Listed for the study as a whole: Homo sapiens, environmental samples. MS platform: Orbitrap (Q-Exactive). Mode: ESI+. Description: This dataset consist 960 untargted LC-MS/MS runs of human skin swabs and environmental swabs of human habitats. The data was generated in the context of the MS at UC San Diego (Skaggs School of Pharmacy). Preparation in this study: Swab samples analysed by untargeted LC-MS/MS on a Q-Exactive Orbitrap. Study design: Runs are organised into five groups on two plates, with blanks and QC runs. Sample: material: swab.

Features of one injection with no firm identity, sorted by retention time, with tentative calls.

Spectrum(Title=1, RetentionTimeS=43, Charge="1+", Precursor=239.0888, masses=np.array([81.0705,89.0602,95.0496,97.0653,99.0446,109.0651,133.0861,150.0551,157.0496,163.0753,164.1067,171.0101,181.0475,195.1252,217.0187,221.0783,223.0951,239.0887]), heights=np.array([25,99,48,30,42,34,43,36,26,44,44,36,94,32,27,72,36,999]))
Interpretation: C10H16NaO5+; most likely C10H16O5 as [M+Na]+. No structure assigned.

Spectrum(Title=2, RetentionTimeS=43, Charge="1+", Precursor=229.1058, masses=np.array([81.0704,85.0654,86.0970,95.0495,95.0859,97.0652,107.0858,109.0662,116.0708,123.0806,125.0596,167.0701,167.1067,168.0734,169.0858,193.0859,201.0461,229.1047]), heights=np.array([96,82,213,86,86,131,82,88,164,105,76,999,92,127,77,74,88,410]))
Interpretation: By mass alone: 125.0596 C7H9O2+, 107.0858 C8H11+, 97.0652 C6H9O+, 95.0859 C7H11+, 95.0495 C6H7O+, 86.0970 C5H12N+, 85.0654 C5H9O+, 81.0704 C6H9+. No confident formula. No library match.

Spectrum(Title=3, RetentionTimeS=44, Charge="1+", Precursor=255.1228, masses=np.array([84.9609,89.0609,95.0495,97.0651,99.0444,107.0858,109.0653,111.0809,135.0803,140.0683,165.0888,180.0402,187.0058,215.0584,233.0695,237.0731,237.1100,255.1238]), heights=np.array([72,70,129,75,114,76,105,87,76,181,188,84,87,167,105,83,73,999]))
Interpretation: Best ion formula, uncertain: C13H19O5+. The call may need more than this one scan.

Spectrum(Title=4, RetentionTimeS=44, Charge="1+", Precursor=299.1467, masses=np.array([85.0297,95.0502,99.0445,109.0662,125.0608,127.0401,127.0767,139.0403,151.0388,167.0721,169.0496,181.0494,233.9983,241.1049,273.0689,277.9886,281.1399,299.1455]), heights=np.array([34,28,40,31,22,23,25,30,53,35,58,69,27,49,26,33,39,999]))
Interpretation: Best ion formula, uncertain: C13H24NaO6+. A better scan would help confirm this.

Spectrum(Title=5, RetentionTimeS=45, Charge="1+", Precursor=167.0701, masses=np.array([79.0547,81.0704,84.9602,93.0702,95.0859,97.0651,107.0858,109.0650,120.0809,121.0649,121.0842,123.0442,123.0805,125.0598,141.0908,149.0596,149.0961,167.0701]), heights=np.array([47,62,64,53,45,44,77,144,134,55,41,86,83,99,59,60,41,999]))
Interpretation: Neutral losses: H2O to 149.0596, C2H2O to 125.0598, CH2O2 to 121.0649, C3H2O3 to 81.0704. By mass alone: 125.0598 C7H9O2+, 123.0442 C7H7O2+, 121.0649 C8H9O+, 109.0650 C7H9O+, 107.0858 C8H11+, 97.0651 C6H9O+, 95.0859 C7H11+, 93.0702 C7H9+, 81.0704 C6H9+, 79.0547 C6H7+. No confident formula. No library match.

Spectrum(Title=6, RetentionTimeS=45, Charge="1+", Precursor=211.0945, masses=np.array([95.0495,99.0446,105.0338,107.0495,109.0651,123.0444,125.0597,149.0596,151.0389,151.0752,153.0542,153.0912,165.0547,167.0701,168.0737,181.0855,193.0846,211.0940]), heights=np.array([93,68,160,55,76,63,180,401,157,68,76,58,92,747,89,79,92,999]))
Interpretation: Best ion formula, uncertain: C9H16NaO4+. A better scan would help confirm this.

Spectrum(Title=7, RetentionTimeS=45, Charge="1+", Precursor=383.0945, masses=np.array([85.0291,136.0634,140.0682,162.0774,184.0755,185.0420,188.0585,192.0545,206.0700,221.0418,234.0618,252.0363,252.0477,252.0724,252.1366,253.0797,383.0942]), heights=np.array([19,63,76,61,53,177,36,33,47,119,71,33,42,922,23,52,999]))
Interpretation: Best ion formula, uncertain: C15H20NaO10+.

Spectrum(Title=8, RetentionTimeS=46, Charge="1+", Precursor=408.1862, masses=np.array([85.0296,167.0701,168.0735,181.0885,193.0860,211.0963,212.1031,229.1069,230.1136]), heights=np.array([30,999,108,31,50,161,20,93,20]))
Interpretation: Tentatively COc1cc(CC(O)CO)cc(OC)c1OC1OC(CO)C(O)C(O)C1O or a related isomer (C17H26O10, [M+NH4]+).
Ranked candidates for C17H26O10 [M+NH4]+: 53% COc1cc(CC(O)CO)cc(OC)c1OC1OC(CO)C(O)C(O)C1O | 10% Todatriol glucoside, COc1cc(CC(O)COC2OC(CO)C(O)C(O)C2O)cc(O)c1OC | 6% COc1cc(CC(O)COC2OC(CO)C(O)C(O)C2O)cc(OC)c1O | 31% none of these
Peak assignments: 167.0701 C9H11O3+ | 193.0860 C11H13O3+ | 211.0963 C11H15O4+ (C6H15NO6 lost) | 229.1069 C11H17O5+ (C6H13NO5 lost)
